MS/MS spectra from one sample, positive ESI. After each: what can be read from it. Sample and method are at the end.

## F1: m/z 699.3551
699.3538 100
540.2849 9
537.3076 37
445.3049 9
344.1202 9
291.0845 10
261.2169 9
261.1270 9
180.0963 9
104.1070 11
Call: Low-mass fragments fit 104.1070 C5H14NO+. Elutes at 367 s.

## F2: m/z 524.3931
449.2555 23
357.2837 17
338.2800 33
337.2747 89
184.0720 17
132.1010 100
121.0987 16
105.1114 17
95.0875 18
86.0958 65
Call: Tentative composition C30H54NO6+. Elutes at 385 s.

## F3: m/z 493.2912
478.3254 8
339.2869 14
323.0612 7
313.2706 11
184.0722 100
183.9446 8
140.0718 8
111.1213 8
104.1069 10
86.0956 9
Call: Low-mass fragments fit 104.1069 C5H14NO+, 86.0956 C5H12N+. Elutes at 425 s.

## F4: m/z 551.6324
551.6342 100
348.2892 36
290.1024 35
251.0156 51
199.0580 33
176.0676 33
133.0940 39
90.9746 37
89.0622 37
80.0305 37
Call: Tentative composition C38H80N+. What was isolated is the M+1 isotope of that ion. Elutes at 735 s.

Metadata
Species: Mus musculus
MS platform: maXis
Extract: ethanol-water (9:1)
Method: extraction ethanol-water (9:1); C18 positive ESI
Health: healthy
Sex: female
Genotype: specific pathogen free
Project: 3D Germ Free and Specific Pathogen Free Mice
Keywords: mouse
